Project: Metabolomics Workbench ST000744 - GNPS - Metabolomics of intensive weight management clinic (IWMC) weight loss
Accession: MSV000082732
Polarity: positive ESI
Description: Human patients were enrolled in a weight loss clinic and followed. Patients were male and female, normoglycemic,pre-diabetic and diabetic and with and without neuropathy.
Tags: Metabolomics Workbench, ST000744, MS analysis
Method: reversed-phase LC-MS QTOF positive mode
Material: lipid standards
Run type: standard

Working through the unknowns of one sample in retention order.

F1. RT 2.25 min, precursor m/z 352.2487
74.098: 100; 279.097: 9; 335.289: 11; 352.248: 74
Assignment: Small ions: 74.098 C4H12N+. Formula candidates: C20H34NO4+ (41% of fragment height).

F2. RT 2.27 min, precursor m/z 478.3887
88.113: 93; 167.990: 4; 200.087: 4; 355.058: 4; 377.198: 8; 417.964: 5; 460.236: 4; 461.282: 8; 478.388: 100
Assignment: The ion is C29H52NO4+. A better scan would help confirm this. Confidence 0.95.
Fragment ions: m/z 478.388 C29H52NO4+ precursor | m/z 88.113 C5H14N+

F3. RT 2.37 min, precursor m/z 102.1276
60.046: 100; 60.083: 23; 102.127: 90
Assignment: Best ion formula, uncertain: C6H16N+.

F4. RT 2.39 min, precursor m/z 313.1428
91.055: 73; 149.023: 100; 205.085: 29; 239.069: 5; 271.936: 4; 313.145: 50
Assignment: Likely Benzyl butyl phthalate, CCCCOC(=O)c1ccccc1C(=O)OCc1ccccc1 or a close isomer (C19H20O4, [M+H]+). Likely class: Benzene and substituted derivatives. Confidence 0.81.
Fragment ions: m/z 313.145 C19H21O4+ precursor | m/z 239.069 C15H11O3+ loss of C4H10O | m/z 205.085 C12H13O3+ | m/z 149.023 C8H5O3+ | m/z 91.055 C7H7+
Chance of each structure for C19H20O4 [M+H]+: Benzyl butyl phthalate, CCCCOC(=O)c1ccccc1C(=O)OCc1ccccc1 (45%) | not listed (55%)

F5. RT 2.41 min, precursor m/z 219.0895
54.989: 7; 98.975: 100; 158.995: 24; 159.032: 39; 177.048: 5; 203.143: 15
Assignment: Likely metal adduct ion. Confidence 0.71.

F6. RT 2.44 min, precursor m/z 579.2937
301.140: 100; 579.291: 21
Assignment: The ion is C32H44NaO8+. A better scan would help confirm this. Confidence 0.94.

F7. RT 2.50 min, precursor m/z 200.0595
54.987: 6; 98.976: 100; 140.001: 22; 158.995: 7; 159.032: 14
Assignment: Reads as calcium adduct ion (CaC7H14NO3+). Confidence 0.58.

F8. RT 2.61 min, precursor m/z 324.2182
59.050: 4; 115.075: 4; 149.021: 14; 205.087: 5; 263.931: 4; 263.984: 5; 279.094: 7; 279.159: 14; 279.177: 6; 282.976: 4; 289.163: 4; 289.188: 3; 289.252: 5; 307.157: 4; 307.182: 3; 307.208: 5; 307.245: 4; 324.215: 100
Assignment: Best ion formula, uncertain: C18H30NO4+. A better scan would help confirm this.

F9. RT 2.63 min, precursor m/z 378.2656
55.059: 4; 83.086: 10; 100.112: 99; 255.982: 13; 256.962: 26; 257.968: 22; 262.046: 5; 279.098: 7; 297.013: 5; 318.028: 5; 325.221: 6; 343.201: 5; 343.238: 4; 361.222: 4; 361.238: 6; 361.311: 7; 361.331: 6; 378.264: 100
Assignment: Likely formula C22H35NO4 ([M+H]+, ion C22H36NO4+). Likely class: Benzene and substituted derivatives. Confidence 0.79.
Fragment ions: m/z 378.264 C22H36NO4+ precursor | m/z 361.238 C22H33O4+ loss of NH3 | m/z 100.112 C6H14N+ | m/z 83.086 C6H11+

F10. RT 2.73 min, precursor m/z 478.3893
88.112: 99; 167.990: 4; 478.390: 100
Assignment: Best ion formula, uncertain: C29H52NO4+. A better scan would help confirm this. Confidence 0.86.
Fragment ions: m/z 478.390 C29H52NO4+ precursor | m/z 88.112 C5H14N+

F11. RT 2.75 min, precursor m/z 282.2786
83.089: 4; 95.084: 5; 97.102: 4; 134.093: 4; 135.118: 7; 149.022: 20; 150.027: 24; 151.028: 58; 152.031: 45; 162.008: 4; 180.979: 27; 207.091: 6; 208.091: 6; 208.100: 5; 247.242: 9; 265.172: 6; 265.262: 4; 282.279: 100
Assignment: Best ion formula, uncertain: C18H36NO+. A better scan would help confirm this. Some main peaks are unassigned, so the spectrum may be mixed.

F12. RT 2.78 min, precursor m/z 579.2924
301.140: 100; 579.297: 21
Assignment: The ion is C32H44NaO8+. A better scan would help confirm this. Confidence 0.94.

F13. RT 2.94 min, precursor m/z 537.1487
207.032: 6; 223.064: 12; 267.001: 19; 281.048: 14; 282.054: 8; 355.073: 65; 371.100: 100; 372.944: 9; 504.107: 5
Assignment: Formula candidates: C18H33O16S+ (63% of fragment height).

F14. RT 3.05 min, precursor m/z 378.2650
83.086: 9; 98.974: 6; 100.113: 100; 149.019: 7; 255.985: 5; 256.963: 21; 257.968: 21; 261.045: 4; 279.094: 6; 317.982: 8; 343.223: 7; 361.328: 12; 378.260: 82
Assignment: Best ion formula, uncertain: C22H36NO4+. A better scan would help confirm this. Confidence 0.82.
Fragment ions: m/z 378.260 C22H36NO4+ precursor | m/z 343.223 C22H31O3+ loss of H2O + NH3 | m/z 100.113 C6H14N+ | m/z 83.086 C6H11+

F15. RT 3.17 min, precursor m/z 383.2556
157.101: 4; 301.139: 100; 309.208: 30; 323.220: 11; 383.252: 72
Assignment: The ion is C20H40KO4+. Another ion of the same compound would help confirm this.
